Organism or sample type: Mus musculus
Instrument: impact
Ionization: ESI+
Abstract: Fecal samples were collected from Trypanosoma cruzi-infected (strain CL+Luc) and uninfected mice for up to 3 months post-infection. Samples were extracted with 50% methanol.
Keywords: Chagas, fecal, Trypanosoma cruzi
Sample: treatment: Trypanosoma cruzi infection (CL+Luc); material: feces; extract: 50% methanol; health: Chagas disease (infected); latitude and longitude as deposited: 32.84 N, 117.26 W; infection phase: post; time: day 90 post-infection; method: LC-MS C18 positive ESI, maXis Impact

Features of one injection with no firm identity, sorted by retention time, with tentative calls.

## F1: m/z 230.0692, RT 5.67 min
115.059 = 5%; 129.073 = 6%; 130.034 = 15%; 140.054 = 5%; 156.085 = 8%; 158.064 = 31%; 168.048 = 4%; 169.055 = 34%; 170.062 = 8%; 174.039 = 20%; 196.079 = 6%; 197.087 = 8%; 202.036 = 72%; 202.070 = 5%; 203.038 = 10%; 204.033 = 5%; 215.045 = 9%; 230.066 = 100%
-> Candidate ion formulas, none certain: C10H16NOS2+ 0.31. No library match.

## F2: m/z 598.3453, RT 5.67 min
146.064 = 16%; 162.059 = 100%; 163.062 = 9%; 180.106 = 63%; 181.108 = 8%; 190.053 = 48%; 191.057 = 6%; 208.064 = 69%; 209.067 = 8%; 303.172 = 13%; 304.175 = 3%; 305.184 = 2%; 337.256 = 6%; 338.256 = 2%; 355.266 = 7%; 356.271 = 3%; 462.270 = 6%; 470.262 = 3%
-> Candidate ion formulas, none certain: C31H52NO8S+ 0.15. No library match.

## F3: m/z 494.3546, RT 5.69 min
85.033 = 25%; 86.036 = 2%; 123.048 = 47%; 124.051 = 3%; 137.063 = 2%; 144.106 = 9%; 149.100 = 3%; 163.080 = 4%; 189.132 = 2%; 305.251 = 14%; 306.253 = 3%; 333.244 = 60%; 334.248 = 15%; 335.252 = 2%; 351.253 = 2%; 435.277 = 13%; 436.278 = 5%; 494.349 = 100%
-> Tentative composition C28H48NO6+. A better scan would help confirm this.

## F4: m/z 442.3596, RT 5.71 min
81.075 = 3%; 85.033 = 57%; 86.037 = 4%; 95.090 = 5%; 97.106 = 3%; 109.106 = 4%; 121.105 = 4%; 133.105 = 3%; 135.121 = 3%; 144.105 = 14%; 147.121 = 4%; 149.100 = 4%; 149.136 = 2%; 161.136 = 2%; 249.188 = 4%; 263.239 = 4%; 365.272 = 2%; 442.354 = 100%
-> Tentative composition C25H48NO5+.

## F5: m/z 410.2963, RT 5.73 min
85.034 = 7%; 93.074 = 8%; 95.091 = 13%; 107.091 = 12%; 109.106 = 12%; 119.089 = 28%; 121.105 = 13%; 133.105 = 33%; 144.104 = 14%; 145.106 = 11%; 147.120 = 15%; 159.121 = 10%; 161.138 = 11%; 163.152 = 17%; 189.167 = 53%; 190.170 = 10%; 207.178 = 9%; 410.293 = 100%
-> Tentative composition C23H40NO5+. A better scan would help confirm this. Some main peaks are unassigned, so the spectrum may be mixed.

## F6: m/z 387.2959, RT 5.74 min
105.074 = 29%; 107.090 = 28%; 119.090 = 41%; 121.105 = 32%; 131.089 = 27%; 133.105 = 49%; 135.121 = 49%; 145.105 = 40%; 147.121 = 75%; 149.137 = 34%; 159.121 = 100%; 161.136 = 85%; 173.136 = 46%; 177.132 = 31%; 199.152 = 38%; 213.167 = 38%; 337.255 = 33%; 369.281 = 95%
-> Candidate ion formulas, none certain: C22H43O3S+ 0.32. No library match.

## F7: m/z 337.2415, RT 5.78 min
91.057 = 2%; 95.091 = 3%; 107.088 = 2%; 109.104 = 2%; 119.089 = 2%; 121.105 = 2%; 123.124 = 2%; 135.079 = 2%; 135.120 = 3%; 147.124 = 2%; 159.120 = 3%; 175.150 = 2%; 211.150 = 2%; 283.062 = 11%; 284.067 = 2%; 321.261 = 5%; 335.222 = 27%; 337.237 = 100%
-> Tentative composition C20H33O4+. A better scan would help confirm this.

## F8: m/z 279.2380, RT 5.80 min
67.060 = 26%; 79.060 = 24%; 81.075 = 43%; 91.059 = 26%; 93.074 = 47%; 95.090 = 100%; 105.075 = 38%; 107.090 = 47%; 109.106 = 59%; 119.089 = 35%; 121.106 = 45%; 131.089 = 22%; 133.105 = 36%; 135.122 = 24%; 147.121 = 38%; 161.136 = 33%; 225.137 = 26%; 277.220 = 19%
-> Formula: undetermined. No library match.

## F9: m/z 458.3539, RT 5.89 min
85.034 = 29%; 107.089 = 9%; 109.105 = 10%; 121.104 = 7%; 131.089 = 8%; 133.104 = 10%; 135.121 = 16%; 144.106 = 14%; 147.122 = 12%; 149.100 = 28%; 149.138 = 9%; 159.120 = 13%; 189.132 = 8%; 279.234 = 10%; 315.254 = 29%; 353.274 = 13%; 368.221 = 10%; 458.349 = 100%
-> Formula: undetermined. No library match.

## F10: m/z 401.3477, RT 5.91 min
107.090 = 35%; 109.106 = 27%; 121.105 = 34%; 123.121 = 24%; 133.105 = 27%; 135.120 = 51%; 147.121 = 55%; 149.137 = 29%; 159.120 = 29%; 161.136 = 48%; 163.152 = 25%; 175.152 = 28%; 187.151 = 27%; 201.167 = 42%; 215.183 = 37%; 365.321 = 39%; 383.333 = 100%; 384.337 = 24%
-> Composition C27H45O2+; not identified further. Some main peaks are unassigned, so the spectrum may be mixed.

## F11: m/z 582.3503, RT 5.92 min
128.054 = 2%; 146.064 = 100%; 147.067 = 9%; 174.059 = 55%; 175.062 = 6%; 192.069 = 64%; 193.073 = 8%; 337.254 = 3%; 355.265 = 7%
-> Tentative composition C34H48NO7+. A better scan would help confirm this. Some main peaks are unassigned, so the spectrum may be mixed.

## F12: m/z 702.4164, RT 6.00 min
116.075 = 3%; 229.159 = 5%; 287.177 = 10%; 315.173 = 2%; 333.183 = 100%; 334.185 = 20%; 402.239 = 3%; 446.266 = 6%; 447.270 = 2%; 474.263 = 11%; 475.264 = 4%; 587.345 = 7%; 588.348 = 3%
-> Candidate ion formulas, none certain: C39H61NO8P+ 0.09. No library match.

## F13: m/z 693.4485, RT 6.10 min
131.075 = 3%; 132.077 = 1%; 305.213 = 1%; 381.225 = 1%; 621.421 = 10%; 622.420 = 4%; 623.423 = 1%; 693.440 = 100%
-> Ion C33H66NaO13+, likely [M+Na]+ of C33H66O13; structure open. Another ion of the same compound would help confirm this. (p = 0.76)

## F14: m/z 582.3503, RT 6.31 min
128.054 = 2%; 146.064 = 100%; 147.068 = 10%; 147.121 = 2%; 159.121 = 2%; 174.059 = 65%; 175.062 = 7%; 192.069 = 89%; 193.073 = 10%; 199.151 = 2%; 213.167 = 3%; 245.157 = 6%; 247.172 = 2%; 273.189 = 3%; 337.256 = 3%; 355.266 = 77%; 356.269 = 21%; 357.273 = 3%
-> Tentative composition C30H50N3O6S+. What was isolated is the M+2 isotope of that ion. (p = 0.62)

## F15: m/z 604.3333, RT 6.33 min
146.064 = 6%; 147.068 = 2%; 174.058 = 4%; 192.070 = 10%; 193.073 = 5% <C7H13O6+>; 214.051 = 100% <C12H8NO3+>; 215.054 = 14%; 266.038 = 2%; 355.266 = 10% <C24H35O2+>; 356.268 = 5%; 357.273 = 3%; 413.268 = 38%; 414.270 = 13%; 421.079 = 4%; 431.278 = 3%; 602.287 = 2%; 604.326 = 87% <precursor>
-> Tentative composition C34H47NNaO7+. (p = 0.64).
Structure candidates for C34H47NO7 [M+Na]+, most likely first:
- CC(CCC(=O)O)C1CCC2C3C(O)CC4CC(OC(=O)CC5C(=O)Nc6ccccc65)CCC4(C)C3CC(O)C12C (in silico): 23%
- something else: 77%

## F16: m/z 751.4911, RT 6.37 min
131.073 = 2%; 132.078 = 1%; 679.460 = 6% <C33H68NaO12+ (loss of C3H4O2)>; 680.466 = 2%; 751.481 = 100% <precursor>
-> Tentative composition C36H72NaO14+. Another ion of the same compound would help confirm this. (p = 0.72)

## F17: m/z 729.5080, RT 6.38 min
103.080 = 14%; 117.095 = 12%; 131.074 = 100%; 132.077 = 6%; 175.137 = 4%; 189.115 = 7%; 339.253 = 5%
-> Tentative composition C36H73O14+. Another ion of the same compound would help confirm this. Some main peaks are unassigned, so the spectrum may be mixed.

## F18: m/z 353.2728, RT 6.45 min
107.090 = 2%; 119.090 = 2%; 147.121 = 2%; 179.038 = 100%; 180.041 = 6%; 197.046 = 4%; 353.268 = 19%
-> Tentative composition C21H37O4+. A better scan would help confirm this. Some main peaks are unassigned, so the spectrum may be mixed.

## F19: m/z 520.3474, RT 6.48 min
86.102 = 3%; 104.112 = 20%; 125.004 = 8%; 184.077 = 100% <C12H10NO+>; 185.079 = 6%; 258.113 = 4%; 337.276 = 3%; 502.329 = 4% <C26H49NO6P+ (loss of H2O)>; 517.388 = 2%; 520.342 = 20% <precursor>
-> Ion C26H51NO7P+, likely [M+H]+ of C26H50NO7P; structure open. (p = 0.98)

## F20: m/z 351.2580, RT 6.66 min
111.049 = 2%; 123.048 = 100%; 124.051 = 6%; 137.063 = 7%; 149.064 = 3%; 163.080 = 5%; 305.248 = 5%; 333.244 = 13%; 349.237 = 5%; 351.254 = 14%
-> Candidate ion formulas, none certain: C18H39O4S+ 0.25. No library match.

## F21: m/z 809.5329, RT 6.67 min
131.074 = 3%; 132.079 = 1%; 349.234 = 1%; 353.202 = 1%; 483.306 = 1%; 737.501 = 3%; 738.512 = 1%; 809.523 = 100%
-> Tentative composition C39H78NaO15+. Another ion of the same compound would help confirm this.

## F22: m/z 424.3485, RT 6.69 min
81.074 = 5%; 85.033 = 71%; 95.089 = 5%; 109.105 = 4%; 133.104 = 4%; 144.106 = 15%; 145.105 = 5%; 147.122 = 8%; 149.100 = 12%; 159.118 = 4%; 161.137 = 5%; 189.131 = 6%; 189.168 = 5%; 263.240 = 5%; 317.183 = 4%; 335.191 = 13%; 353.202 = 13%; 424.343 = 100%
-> Tentative composition C25H46NO4+. A better scan would help confirm this. Some main peaks are unassigned, so the spectrum may be mixed.

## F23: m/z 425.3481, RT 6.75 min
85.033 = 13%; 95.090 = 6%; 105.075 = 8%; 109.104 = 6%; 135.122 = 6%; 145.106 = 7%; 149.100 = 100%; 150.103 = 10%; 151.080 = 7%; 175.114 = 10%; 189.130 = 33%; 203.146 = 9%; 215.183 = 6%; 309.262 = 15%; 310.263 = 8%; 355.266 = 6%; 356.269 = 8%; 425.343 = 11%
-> Tentative composition C29H45O2+. Some main peaks are unassigned, so the spectrum may be mixed.

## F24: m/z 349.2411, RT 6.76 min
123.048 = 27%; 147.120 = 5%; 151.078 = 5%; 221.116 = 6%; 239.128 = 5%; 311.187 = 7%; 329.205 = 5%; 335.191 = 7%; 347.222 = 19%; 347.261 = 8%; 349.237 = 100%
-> Tentative composition C21H33O4+. A better scan would help confirm this.

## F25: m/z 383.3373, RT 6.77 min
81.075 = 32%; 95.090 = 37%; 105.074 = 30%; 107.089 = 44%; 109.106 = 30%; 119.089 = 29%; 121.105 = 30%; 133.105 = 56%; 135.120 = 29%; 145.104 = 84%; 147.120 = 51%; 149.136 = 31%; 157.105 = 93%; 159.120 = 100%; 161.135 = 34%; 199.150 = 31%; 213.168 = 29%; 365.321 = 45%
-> Tentative composition C27H43O+. Some main peaks are unassigned, so the spectrum may be mixed.
